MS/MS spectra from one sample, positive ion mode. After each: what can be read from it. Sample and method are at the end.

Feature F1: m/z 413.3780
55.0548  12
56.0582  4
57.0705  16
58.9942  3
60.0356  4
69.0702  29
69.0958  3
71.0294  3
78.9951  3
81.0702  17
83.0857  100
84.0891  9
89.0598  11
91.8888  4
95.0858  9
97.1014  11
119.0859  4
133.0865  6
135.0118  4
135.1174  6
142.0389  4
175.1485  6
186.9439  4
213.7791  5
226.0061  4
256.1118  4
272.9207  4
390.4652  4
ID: C29H49O+; most likely C29H48O as [M+H]+. No structure assigned. Elutes at 7.9 min.
Structure candidates for C29H48O [M+H]+, most likely first: 4alpha-Methylfecosterol, C=C(CCC(C)C1CCC2C3=C(CCC21C)C1(C)CCC(O)C(C)C1CC3)C(C)C, p=15% | not listed, p=85%

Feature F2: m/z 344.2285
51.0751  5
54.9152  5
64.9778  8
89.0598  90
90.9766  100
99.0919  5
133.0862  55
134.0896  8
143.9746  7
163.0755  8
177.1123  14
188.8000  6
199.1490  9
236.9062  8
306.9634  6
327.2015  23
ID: Losses from the precursor: NH3 to 327.2015. Ion formula C14H34NO8+; adduct and structure open. Class: Organooxygen compounds. This scan alone may not settle the call. Elutes at 8.4 min.

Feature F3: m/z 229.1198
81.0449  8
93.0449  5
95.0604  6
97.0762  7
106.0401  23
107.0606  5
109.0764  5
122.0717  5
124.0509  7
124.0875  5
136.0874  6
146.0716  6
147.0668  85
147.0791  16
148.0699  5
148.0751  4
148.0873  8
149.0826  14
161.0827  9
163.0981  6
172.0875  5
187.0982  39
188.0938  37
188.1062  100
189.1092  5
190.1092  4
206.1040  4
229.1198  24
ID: Fragment formulas: 188.0938 C9H10N5+, 187.0982 C10H11N4+, 161.0827 C8H9N4+, 149.0826 C7H9N4+, 147.0668 C7H7N4+, 106.0401 C5H4N3+. Tentative composition C11H13N6+. Elutes at 7.9 min.

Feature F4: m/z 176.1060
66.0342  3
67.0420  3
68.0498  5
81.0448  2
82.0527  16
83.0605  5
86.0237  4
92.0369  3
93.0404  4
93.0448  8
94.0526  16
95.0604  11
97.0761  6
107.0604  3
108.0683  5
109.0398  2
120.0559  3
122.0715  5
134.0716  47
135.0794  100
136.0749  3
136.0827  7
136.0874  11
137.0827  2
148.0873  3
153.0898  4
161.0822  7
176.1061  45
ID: Small ions: 161.0822 C8H9N4+, 136.0874 C7H10N3+, 134.0716 C7H8N3+. Elutes at 8.2 min.

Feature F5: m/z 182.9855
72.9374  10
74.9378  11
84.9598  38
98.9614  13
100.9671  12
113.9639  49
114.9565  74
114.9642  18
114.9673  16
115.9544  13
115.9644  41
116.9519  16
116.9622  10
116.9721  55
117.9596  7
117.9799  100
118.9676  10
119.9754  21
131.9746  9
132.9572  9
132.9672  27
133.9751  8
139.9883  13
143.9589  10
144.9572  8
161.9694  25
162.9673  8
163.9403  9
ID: Likely inorganic or metal-containing ion. Elutes at 8.5 min.

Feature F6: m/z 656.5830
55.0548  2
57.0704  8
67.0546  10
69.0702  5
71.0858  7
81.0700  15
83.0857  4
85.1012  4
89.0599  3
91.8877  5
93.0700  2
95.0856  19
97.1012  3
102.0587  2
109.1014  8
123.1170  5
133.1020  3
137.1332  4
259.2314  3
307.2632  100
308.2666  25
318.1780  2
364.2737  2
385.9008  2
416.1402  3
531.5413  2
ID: Tentative composition C39H78NO6+. Elutes at 8.0 min.

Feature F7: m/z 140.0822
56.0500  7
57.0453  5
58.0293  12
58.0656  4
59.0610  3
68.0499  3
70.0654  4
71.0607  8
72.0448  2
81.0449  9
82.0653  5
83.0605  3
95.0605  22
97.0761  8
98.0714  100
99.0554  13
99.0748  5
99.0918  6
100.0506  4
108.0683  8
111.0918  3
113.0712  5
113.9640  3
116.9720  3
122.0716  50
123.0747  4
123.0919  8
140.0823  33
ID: Losses from the precursor: H2O to 122.0716, C2H2O to 98.0714, CH3NO to 95.0605. Fragment formulas: 122.0716 C6H8N3+, 99.0554 C4H7N2O+, 98.0714 C4H8N3+, 95.0605 C5H7N2+. C6H10N3O+; most likely C6H9N3O as [M+H]+. No structure assigned. Elutes at 8.0 min.

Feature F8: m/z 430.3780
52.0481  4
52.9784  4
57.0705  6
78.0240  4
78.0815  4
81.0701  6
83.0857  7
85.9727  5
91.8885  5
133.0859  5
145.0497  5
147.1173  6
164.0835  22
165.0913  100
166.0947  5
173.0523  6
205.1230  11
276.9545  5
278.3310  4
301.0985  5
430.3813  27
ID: Small ions: 165.0913 C10H13O2+, 147.1173 C11H15+, 83.0857 C6H11+. Elutes at 8.0 min.

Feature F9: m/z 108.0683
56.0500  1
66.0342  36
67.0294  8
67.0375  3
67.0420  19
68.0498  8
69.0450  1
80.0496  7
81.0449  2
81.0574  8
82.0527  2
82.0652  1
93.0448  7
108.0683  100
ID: Losses from the precursor: HCN to 81.0574. Small ions: 68.0498 C4H6N+, 67.0294 C3H3N2+, 66.0342 C4H4N+. Elutes at 8.0 min.

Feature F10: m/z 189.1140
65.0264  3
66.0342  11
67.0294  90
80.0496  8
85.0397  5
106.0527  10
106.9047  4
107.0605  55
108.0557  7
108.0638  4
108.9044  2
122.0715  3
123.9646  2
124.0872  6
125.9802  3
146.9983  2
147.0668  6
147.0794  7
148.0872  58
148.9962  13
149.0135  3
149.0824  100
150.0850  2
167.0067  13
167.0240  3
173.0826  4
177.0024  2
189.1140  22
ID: Tentative composition C10H13N4+. Elutes at 8.2 min.

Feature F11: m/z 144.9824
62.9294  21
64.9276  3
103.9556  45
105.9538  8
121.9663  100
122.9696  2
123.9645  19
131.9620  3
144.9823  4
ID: Likely inorganic or metal-containing ion. Elutes at 8.2 min.

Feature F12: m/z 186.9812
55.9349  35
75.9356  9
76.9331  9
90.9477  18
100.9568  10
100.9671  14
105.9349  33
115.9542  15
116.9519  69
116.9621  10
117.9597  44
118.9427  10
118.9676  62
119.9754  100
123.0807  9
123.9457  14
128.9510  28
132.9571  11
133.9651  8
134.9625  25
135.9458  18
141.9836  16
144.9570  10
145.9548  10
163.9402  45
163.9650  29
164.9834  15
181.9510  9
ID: Likely inorganic or metal-containing ion. Elutes at 8.5 min.

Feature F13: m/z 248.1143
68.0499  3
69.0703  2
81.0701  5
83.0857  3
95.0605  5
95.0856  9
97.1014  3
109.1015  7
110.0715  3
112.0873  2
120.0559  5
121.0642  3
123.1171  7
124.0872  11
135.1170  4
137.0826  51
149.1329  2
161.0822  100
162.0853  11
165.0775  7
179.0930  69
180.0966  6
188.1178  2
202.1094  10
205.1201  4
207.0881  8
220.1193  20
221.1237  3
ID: Losses from the precursor: CO to 220.1193. Peaks explained: 220.1193 C10H14N5O+, 202.1094 C10H12N5+, 179.0930 C8H11N4O+, 161.0822 C8H9N4+, 137.0826 C6H9N4+, 124.0872 C6H10N3+. Tentative composition C11H14N5O2+. Elutes at 8.0 min.

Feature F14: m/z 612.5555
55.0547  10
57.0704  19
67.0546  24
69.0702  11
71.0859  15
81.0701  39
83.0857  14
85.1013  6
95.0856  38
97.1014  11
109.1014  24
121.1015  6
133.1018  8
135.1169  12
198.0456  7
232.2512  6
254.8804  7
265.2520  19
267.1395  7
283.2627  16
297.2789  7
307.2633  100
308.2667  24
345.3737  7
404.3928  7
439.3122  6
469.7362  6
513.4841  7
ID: Fragment formulas: 307.2633 C20H35O2+, 109.1014 C8H13+, 95.0856 C7H11+, 81.0701 C6H9+, 67.0546 C5H7+, 57.0704 C4H9+. Tentative composition C37H74NO5+. Elutes at 8.0 min.

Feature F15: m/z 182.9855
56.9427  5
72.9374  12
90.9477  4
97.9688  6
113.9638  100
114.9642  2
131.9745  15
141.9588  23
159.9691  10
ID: Likely inorganic or metal-containing ion. Elutes at 8.5 min.

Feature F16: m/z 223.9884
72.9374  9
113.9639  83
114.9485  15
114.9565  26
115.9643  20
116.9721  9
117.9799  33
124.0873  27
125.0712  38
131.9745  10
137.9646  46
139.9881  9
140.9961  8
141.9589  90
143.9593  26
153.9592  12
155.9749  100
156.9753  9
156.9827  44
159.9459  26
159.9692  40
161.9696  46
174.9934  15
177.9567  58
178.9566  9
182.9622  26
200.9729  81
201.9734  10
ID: Likely inorganic or metal-containing ion. Elutes at 8.3 min.

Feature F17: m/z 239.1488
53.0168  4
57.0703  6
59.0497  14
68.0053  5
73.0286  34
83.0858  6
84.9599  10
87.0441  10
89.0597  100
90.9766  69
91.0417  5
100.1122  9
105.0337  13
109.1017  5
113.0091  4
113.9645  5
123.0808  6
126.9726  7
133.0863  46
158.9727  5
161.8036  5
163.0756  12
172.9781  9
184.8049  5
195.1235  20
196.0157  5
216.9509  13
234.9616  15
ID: [M+H]+ of C10H22O6, probably pentaethylene glycol, OCCOCCOCCOCCOCCO. Class: Organooxygen compounds. Elutes at 8.4 min.
Structure candidates for C10H22O6 [M+H]+, most likely first: pentaethylene glycol, OCCOCCOCCOCCOCCO, p=80% | not listed, p=20%

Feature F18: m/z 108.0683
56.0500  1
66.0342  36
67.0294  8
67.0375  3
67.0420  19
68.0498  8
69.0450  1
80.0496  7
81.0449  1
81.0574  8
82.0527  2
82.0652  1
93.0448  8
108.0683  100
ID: Losses from the precursor: HCN to 81.0574. Small ions: 93.0448 C5H5N2+, 67.0294 C3H3N2+, 66.0342 C4H4N+. Elutes at 8.2 min.

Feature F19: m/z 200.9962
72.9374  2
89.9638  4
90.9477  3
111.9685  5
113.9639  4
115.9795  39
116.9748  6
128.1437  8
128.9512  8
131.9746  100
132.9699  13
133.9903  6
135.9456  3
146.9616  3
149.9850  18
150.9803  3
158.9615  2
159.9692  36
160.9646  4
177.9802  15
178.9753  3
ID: Likely inorganic or metal-containing ion. Elutes at 8.4 min.

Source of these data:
Instrument: Q Exactive
Study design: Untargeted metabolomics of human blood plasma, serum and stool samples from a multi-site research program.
Run type: blank
Project: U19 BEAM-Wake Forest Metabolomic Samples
Keywords: Serum, Plasma, Fecal
